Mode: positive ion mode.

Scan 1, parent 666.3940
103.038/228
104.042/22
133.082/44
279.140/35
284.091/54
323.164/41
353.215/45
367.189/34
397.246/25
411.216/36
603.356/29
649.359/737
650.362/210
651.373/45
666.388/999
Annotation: Ion formula probably C28H60NO16+. It comes off at 9.0 min.
Peaks: 666.388 = precursor | 649.359 = C28H57O16+ loss of NH3 | 353.215 = C16H33O8+ | 323.164 = C21H23O3+ | 284.091 = C16H14NO4+ | 279.140 = C12H23O7+ | 103.038 = C4H7O3+

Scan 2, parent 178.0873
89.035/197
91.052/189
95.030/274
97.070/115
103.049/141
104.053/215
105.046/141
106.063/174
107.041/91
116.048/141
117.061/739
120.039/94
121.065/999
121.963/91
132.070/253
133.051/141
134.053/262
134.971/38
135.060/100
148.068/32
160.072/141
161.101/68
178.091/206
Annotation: Likely formula C10H11NO2 ([M+H]+, ion C10H12NO2+). Much of the strong signal is not assigned to this ion. It comes off at 9.2 min.

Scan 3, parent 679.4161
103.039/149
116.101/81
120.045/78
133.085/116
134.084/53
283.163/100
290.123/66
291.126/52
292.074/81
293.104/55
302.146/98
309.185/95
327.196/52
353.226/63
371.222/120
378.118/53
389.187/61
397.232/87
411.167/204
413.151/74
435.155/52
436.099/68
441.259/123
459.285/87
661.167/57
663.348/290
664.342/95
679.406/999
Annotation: Ion formula probably C30H63O16+. This spectrum alone may not be enough to confirm it. It comes off at 9.1 min.

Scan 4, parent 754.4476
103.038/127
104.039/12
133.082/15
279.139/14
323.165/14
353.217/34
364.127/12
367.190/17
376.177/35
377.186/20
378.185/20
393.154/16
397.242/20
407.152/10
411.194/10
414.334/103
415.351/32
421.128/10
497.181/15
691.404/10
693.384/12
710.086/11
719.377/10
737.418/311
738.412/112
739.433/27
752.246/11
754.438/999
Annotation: Mass differences fit NH3 to 737.418. Low-mass fragments fit 103.038 C4H7O3+. Formula candidates: C45H60N3O7+, score 0.29. It comes off at 9.5 min.

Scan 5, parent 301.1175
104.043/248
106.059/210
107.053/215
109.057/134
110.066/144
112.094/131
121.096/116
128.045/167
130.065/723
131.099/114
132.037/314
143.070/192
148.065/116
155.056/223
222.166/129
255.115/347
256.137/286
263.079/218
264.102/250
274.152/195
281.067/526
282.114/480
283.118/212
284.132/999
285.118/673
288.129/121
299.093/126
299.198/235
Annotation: Mass differences fit C6H10O4 to 155.056. It comes off at 9.0 min.

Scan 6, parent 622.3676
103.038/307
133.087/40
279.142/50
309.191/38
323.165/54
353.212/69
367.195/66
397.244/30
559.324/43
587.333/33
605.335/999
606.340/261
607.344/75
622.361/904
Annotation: Mass differences fit NH3 to 605.335. Low-mass fragments fit 103.038 C4H7O3+. It comes off at 8.7 min.

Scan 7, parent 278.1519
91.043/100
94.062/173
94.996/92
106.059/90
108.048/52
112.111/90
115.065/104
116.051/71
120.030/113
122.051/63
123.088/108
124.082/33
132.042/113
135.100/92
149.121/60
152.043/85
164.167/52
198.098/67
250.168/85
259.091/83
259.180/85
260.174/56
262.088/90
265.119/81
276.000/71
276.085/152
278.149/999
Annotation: Low-mass fragments fit 135.100 C6H15O3+, 112.111 C7H14N+. It comes off at 8.5 min.

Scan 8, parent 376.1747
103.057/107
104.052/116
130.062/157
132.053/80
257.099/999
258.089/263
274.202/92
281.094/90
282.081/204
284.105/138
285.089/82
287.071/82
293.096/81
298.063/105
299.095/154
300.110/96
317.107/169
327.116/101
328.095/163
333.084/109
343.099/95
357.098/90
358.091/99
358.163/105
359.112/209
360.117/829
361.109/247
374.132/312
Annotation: Mass differences fit H2O to 358.163. It comes off at 9.1 min.

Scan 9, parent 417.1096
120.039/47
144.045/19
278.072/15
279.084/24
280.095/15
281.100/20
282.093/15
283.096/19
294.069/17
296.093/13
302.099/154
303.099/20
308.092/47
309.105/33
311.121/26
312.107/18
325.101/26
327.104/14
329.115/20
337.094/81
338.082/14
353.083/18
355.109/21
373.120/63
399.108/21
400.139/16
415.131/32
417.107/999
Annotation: Formula candidates: C15H21N4O8S+, score 0.12. It comes off at 8.5 min.

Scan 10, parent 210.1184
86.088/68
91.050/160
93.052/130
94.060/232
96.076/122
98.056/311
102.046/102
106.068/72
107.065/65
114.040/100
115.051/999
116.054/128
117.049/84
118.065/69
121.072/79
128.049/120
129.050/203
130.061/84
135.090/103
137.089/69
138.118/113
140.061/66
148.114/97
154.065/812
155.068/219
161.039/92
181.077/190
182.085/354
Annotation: Mass differences fit C2H4 to 182.085. It comes off at 8.9 min.

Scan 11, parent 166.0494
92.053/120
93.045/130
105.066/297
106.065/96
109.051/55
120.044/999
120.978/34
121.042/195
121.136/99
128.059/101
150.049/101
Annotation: Likely formula C8H7NO3 ([M+H]+, ion C8H8NO3+). It comes off at 8.9 min.
Peaks: 120.044 = C7H6NO+ loss of CH2O2

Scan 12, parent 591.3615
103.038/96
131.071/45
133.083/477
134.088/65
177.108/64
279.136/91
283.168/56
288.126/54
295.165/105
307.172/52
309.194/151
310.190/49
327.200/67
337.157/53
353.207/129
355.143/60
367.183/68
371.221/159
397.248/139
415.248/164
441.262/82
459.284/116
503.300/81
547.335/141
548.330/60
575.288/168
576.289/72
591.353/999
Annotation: Ion formula probably C26H55O14+. Another ion of the same compound would help confirm this. It comes off at 8.6 min.

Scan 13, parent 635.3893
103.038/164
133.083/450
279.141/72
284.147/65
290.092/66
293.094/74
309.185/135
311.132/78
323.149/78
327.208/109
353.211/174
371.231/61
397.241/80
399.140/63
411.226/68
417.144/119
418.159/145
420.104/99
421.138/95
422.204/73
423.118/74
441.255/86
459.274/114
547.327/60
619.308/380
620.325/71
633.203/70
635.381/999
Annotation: Composition C28H59O15+; not identified further. Another ion of the same compound would help confirm this. It comes off at 8.9 min.

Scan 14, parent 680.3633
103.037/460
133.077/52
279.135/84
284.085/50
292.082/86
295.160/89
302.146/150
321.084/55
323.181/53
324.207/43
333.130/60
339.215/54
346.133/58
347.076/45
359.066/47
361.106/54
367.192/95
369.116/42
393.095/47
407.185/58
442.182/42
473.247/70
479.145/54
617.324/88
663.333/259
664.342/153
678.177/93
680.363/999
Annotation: Mass differences fit NH3 to 663.333. Low-mass fragments fit 103.037 C4H7O3+. Formula candidates: C42H50NO7+, score 0.10. It comes off at 9.2 min.

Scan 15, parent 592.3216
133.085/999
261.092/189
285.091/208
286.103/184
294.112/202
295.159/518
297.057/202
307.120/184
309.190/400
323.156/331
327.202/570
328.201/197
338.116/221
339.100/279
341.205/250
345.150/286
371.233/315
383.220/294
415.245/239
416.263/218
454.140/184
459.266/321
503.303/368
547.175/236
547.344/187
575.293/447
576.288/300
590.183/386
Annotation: Mass differences fit NH3 to 575.293. Formula candidates: C30H46N3O9+, score 0.14. It comes off at 8.5 min.

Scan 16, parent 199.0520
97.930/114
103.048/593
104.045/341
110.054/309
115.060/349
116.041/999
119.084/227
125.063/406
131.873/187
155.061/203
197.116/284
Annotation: Mass differences fit CO2 to 155.061. It comes off at 9.6 min.

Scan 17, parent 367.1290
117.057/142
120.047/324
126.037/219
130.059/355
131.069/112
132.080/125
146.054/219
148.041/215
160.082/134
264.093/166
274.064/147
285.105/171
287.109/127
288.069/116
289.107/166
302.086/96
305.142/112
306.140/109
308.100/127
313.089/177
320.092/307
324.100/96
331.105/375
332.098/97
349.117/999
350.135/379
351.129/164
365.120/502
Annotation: Mass differences fit H2O to 349.117, 2 H2O to 331.105. It comes off at 8.8 min.

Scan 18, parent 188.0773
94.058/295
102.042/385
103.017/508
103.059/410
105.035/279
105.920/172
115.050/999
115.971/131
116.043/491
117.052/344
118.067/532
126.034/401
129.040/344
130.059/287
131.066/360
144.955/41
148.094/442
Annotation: Low-mass fragments fit 117.052 C5H9O3+. It comes off at 9.2 min.

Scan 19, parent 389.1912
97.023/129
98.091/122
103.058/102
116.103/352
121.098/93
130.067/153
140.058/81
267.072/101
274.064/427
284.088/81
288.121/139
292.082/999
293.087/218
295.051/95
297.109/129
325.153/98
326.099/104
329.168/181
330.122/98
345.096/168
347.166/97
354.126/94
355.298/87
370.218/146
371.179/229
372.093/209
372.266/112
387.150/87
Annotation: Mass differences fit H2O to 371.179, C2H4O2 to 329.168. It comes off at 9.1 min.

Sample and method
Organism or sample type: Streptomyces
Instrument: micrOTOF-Q II
Preparation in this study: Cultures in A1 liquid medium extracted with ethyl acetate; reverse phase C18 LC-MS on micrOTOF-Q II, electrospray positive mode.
Material: bacterial culture extract
Extract: ethyl acetate
Method: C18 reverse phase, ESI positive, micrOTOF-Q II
Insecticidal activity class: A
Medium: A1 liquid medium
Title: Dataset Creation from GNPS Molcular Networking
